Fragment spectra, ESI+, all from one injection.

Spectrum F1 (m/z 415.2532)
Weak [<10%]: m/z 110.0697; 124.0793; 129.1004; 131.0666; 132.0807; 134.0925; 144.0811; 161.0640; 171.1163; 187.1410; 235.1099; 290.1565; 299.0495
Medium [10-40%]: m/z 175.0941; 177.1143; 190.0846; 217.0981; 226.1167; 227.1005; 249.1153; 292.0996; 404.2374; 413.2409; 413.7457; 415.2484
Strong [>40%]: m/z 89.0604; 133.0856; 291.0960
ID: Likely Nonaethylene glycol, OCCOCCOCCOCCOCCOCCOCCOCCOCCO (C18H38O10, [M+H]+). tR 3.1 min.

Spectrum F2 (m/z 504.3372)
Medium [10-40%]: m/z 89.0601 [C4H9O2+]; 115.0751 [C6H11O2+]; 131.0269; 131.0729; 136.0756; 147.0645 [C6H11O4+]; 147.1170 [C11H15+]; 175.0546; 176.1059 [C11H14NO+]; 193.0638 [C14H9O+]; 194.0656; 195.0603; 221.1415; 232.1696 [C15H22NO+]; 235.1169 [C10H19O6+]; 235.1427; 239.1505 [C13H21NO3+•]; 249.1151; 307.1329; 460.2870; 483.2361; 487.3213
Strong [>40%]: m/z 103.0383 [C4H7O3+]; 133.0855 [C6H13O3+]; 150.0896; 177.1119 [C8H17O4+]; 459.2777 [C20H43O11+ (C2H7N lost)]; 504.3346 [C22H50NO11+ precursor]
ID: Best ion formula, uncertain: C22H50NO11+. The call may need more than this one scan. Estimated probability 0.56. tR 3.1 min.

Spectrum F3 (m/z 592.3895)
Weak [<10%]: m/z 87.0449; 90.0632; 103.0386 [C4H7O3+]; 131.0702 [C6H11O3+]; 134.0888; 175.0968 [C8H15O4+]; 178.1151; 221.1371 [C10H21O5+]; 265.1639 [C12H25O6+]; 315.1549; 547.3303 [C24H51O13+ (C2H7N lost)]
Strong [>40%]: m/z 89.0602 [C4H9O2+]; 133.0859 [C6H13O3+]; 177.1113 [C8H17O4+]
ID: Ion C26H58NO13+, likely [M+NH4]+ of C26H54O13; structure open. Class: Organooxygen compounds. Estimated probability 0.76. tR 3.3 min.
Candidates for C26H54O13 [M+NH4]+, with the chance of each: CCOCCOCCOCCOCCOCCOCCOCCOCCOCCOCCOCCOCCO (0.43); OCCOCCOCCOCCOCCOCCCCOCCOCCOCCOCCOCCOCCO (0.05); other (0.52)

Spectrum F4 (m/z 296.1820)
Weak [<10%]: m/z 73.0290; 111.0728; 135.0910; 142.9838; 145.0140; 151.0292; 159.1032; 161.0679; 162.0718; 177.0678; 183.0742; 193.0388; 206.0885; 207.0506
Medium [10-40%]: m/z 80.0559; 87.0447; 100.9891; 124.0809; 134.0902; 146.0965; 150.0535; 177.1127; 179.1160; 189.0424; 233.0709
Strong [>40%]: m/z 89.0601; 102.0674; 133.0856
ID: Fragments with one fitting formula: 135.0910 C8H11N2+, 133.0856 C6H13O3+, 89.0601 C4H9O2+, 73.0290 C3H5O2+. tR 3.3 min.

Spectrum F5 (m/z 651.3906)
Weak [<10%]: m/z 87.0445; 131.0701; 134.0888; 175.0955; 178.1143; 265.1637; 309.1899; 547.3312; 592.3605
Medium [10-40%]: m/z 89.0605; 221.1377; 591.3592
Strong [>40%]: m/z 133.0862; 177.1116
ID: Fragments with one fitting formula: 133.0862 C6H13O3+, 131.0701 C6H11O3+. tR 3.3 min.

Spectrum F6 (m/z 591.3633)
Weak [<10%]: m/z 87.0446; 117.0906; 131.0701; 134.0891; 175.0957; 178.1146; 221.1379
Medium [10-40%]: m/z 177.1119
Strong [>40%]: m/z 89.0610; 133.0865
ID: Fragments with one fitting formula: 131.0701 C6H11O3+, 87.0446 C4H7O2+. tR 3.3 min.

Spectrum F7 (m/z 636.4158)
Weak [<10%]: m/z 87.0441 [C4H7O2+]; 103.0394 [C4H7O3+]; 117.0898 [C6H13O2+]; 131.0704 [C6H11O3+]; 134.0894; 175.0954 [C8H15O4+]; 178.1163; 258.1836 [C17H24NO+]; 261.1590; 265.1626 [C12H25O6+]; 287.1740; 309.1870; 311.1394; 315.1344; 337.6707; 353.2159; 383.2134; 428.2859 [C19H42NO9+]; 452.2187; 591.3585 [C26H55O14+ (C2H7N lost)]; 598.3923; 599.3961; 619.2774
Medium [10-40%]: m/z 89.0599 [C4H9O2+]; 221.1385 [C10H21O5+]; 636.4111 [C28H62NO14+ precursor]
Strong [>40%]: m/z 133.0854 [C6H13O3+]; 177.1115 [C8H17O4+]
ID: Ion C28H62NO14+, likely [M+NH4]+ of C28H58O14; structure open. Estimated probability 0.71. tR 3.4 min.
Candidates for C28H58O14 [M+NH4]+, with the chance of each: CCOCCOCCOCCOCCOCCOCCOCCOCCOCCOCCOCCOCCOCCO (0.44); other (0.56)

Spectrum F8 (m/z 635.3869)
Weak [<10%]: m/z 87.0444 [C4H7O2+]; 131.0697 [C6H11O3+]; 134.0893; 175.0966 [C8H15O4+]; 221.1375 [C10H21O5+]; 337.1682; 635.3813 [C28H59O15+ precursor]
Medium [10-40%]: m/z 177.1119 [C8H17O4+]
Strong [>40%]: m/z 89.0606; 133.0860 [C6H13O3+]
ID: Likely HO-PEG14-OH, OCCOCCOCCOCCOCCOCCOCCOCCOCCOCCOCCOCCOCCOCCO (C28H58O15, [M+H]+). Class: Organooxygen compounds. Estimated probability 0.80. tR 3.4 min.
Candidates for C28H58O15 [M+H]+, with the chance of each: HO-PEG14-OH, OCCOCCOCCOCCOCCOCCOCCOCCOCCOCCOCCOCCOCCOCCO (0.80); other (0.20)

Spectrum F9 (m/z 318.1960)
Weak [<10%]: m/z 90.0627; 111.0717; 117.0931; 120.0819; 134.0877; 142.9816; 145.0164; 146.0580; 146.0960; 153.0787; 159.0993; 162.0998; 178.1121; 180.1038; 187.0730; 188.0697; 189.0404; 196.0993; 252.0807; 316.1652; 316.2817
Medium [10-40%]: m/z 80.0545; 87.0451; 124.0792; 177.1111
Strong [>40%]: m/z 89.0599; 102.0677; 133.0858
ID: Fragments with one fitting formula: 89.0599 C4H9O2+. tR 3.4 min.

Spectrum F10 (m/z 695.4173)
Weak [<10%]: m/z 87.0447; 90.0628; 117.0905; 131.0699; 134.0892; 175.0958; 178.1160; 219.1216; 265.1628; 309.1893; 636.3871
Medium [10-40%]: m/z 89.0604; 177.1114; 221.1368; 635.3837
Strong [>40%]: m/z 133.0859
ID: Fragments with one fitting formula: 133.0859 C6H13O3+, 131.0699 C6H11O3+. tR 3.4 min.

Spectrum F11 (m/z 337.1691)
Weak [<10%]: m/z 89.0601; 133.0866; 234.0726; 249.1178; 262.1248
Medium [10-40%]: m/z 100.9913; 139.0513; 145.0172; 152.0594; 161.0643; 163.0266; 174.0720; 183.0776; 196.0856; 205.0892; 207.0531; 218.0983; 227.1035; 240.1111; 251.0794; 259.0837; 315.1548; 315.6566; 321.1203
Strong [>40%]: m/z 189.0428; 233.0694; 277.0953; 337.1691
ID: Likely calcium adduct ion: CaC17H29O4+. Estimated probability 0.61. tR 3.4 min.

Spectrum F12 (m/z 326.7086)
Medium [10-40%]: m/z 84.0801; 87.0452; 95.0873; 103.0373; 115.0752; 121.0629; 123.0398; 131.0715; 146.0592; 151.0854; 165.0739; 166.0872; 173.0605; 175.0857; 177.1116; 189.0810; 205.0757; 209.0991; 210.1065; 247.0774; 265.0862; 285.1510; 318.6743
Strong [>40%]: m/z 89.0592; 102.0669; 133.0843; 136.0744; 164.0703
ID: Fragments with one fitting formula: 115.0752 C6H11O2+, 89.0592 C4H9O2+, 84.0801 C5H10N+. tR 3.4 min.

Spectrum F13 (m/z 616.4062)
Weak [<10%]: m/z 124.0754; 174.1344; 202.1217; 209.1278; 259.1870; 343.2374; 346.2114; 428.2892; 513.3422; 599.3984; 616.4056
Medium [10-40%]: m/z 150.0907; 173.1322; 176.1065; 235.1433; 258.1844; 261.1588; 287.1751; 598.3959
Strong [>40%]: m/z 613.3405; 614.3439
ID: Neutral losses: H2O to 598.3959. Fragments with one fitting formula: 173.1322 C13H17+. tR 3.4 min.

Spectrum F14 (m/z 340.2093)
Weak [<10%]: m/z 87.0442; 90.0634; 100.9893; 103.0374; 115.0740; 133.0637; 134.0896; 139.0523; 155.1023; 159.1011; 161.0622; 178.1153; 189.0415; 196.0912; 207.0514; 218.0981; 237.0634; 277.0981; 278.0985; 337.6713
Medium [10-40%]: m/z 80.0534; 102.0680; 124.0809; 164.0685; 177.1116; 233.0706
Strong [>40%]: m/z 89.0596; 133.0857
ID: Fragments with one fitting formula: 133.0857 C6H13O3+, 89.0596 C4H9O2+, 87.0442 C4H7O2+. Formula candidates: C18H30NO5+ (score 0.20, explains 45%). tR 3.4 min.

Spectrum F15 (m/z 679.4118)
Weak [<10%]: m/z 87.0447 [C4H7O2+]; 90.0627; 117.0911; 131.0698 [C6H11O3+]; 134.0887; 178.1146; 219.1227; 221.1376 [C10H21O5+]; 265.1635 [C12H25O6+]; 309.1888 [C14H29O7+]; 359.1813; 679.4107 [C30H63O16+ precursor]
Medium [10-40%]: m/z 175.0959 [C8H15O4+]; 177.1116 [C8H17O4+]
Strong [>40%]: m/z 89.0601 [C4H9O2+]; 133.0859 [C6H13O3+]
ID: [M+H]+ of C30H62O16; best candidate, uncertain: HO-PEG15-OH, OCCOCCOCCOCCOCCOCCOCCOCCOCCOCCOCCOCCOCCOCCOCCO. Class: Organooxygen compounds. Estimated probability 0.69. tR 3.5 min.
Candidates for C30H62O16 [M+H]+, with the chance of each: HO-PEG15-OH, OCCOCCOCCOCCOCCOCCOCCOCCOCCOCCOCCOCCOCCOCCOCCO (0.69); other (0.31)

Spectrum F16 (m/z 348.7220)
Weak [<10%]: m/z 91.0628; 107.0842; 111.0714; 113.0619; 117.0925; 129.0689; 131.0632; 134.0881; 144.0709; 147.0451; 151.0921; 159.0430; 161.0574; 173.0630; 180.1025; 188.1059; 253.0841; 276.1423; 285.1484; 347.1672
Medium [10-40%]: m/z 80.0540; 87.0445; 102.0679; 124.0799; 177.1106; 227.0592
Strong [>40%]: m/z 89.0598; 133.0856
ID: Fragments with one fitting formula: 133.0856 C6H13O3+, 129.0689 C10H9+, 107.0842 C8H11+, 89.0598 C4H9O2+, 87.0445 C4H7O2+. tR 3.5 min.

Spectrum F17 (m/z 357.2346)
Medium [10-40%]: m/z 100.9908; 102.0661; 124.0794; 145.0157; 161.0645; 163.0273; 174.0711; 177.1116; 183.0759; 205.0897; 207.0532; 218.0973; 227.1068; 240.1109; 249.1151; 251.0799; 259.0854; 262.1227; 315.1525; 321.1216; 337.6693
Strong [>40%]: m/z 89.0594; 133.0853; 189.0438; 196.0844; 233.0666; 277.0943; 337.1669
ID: Fragments with one fitting formula: 89.0594 C4H9O2+. tR 3.5 min.

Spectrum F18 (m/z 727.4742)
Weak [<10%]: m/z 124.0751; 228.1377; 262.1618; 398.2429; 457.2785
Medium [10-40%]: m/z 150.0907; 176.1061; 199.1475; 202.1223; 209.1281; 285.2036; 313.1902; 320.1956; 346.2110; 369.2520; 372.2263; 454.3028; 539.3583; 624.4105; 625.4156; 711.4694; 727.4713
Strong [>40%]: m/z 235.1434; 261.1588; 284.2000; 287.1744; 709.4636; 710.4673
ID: Neutral losses: H2O to 709.4636. Formula candidates: C38H67N2O11+ (score 0.12, explains 97%). tR 3.5 min.

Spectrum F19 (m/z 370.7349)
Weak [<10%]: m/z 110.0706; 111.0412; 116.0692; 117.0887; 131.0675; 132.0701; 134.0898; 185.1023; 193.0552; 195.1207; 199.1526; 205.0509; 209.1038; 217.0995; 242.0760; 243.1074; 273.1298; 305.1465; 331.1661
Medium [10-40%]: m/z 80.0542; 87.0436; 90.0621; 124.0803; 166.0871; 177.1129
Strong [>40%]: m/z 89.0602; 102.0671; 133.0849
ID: Fragments with one fitting formula: 116.0692 C5H10NO2+, 110.0706 C5H8N3+, 89.0602 C4H9O2+, 87.0436 C4H7O2+. tR 3.5 min.

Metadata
Organism: Homo sapiens
Mass spectrometer: maXis (Bruker Daltonics maXis series)
Preparation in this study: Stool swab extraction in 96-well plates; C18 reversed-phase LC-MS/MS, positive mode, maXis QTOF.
Material: human stool
Dose: dilution factor 10
Data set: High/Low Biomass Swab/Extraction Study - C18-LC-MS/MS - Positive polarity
